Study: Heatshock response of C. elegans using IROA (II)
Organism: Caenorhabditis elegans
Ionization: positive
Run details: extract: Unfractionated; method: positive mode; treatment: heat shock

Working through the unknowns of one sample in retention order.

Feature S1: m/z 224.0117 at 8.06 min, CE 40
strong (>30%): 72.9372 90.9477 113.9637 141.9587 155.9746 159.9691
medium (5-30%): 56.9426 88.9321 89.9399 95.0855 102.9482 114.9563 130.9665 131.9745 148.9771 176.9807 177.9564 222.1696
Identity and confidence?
Reads as inorganic or metal-containing ion. Estimated probability 0.80. The spectrum may be mixed.

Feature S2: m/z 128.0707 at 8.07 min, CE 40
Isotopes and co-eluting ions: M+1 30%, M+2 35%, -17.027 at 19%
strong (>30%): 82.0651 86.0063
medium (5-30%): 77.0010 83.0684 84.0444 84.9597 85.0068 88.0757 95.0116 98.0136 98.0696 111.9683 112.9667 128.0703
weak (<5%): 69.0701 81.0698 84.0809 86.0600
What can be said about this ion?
Precursor loses CH2O2 to 82.0651. Fragments with one fitting formula: 88.0757 C4H10NO+, 84.0444 C4H6NO+, 82.0651 C5H8N+.

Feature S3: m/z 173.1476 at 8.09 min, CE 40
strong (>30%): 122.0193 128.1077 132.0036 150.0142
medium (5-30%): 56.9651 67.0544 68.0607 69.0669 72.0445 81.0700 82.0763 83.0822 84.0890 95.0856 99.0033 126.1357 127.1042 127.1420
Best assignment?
Unknown. The spectrum may be mixed.

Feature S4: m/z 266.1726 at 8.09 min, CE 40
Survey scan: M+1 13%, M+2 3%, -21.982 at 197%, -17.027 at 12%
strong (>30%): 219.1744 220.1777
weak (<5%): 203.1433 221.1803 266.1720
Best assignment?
The ion is C13H25NNaO3+. This ion alone may not settle the call. Some main peaks are unassigned, so the spectrum may be mixed.

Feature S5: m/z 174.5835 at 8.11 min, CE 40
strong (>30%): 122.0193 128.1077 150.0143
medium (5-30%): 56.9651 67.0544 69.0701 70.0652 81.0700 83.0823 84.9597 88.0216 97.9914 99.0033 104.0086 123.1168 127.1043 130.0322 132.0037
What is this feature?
No confident match or formula. The spectrum may be mixed.

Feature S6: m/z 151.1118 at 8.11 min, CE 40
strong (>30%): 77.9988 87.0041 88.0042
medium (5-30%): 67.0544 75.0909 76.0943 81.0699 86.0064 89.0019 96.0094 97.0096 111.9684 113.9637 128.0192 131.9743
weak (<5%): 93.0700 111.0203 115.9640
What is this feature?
Tentative composition C10H15O+. Some main peaks are unassigned, so the spectrum may be mixed. The spectrum may be mixed.

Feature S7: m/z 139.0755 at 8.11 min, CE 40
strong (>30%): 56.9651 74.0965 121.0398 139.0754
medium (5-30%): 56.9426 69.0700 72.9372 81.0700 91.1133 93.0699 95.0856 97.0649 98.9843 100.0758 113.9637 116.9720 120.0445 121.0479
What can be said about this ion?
Tentative composition C8H11O2+. Some main peaks are unassigned, so the spectrum may be mixed. The spectrum may be mixed.

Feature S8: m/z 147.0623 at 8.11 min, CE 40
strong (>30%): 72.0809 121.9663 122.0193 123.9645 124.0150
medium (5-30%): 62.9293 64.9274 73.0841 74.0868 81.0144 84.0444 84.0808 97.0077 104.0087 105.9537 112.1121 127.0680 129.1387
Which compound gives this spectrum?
Unassigned. The spectrum may be mixed.

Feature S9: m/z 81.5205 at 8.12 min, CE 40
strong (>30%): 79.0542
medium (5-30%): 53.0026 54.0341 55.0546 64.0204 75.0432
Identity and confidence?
No confident match or formula.

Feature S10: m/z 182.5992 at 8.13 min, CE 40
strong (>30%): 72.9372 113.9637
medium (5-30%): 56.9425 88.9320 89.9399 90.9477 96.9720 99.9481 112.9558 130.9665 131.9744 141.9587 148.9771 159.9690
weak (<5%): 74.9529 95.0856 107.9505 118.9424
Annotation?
Reads as inorganic or metal-containing ion. Estimated probability 0.65. The spectrum may be mixed.

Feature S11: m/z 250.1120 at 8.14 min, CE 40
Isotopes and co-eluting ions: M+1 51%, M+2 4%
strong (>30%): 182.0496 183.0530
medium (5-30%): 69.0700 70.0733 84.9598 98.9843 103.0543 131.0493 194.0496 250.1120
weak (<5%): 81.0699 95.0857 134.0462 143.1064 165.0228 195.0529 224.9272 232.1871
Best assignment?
Precursor loses C5H8 to 182.0496. Fragments with one fitting formula: 103.0543 C8H7+, 69.0700 C5H9+.

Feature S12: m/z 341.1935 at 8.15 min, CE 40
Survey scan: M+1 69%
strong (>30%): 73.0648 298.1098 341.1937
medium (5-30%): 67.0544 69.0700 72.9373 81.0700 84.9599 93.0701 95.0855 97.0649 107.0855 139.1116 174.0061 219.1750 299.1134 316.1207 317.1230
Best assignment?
Fragments with one fitting formula: 139.1116 C9H15O+, 107.0855 C8H11+, 97.0649 C6H9O+, 95.0855 C7H11+, 93.0701 C7H9+, 81.0700 C6H9+, 73.0648 C4H9O+, 69.0700 C5H9+, 67.0544 C5H7+.

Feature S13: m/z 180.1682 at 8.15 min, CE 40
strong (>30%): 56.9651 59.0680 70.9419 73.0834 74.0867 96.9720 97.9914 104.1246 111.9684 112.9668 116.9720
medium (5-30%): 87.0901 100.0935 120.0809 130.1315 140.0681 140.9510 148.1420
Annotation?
Precursor loses CH4O to 148.1420.

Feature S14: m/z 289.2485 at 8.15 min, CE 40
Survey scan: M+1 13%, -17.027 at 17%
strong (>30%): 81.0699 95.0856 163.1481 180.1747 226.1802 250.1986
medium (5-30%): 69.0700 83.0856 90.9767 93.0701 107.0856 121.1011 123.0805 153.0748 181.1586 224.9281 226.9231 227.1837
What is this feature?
Tentatively Gly-C13:0, CCCCCCCCCCCCC(=O)NCC(=O)O or a related isomer (C15H29NO3, [M+NH4]+). Estimated probability 0.52.
Fragment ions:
226.1802 C13H24NO2+
181.1586 C12H21O+
180.1747 C12H22N+
163.1481 C12H19+
123.0805 C8H11O+
121.1011 C9H13+
107.0856 C8H11+
95.0856 C7H11+
93.0701 C7H9+
83.0856 C6H11+
81.0699 C6H9+
69.0700 C5H9+

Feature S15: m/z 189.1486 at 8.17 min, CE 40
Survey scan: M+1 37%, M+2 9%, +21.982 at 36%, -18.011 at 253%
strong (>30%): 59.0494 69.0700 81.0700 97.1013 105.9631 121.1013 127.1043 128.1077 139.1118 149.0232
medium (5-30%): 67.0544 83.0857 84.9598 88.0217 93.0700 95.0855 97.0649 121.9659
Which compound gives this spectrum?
Fragments with one fitting formula: 97.1013 C7H13+, 83.0857 C6H11+, 69.0700 C5H9+, 59.0494 C3H7O+.
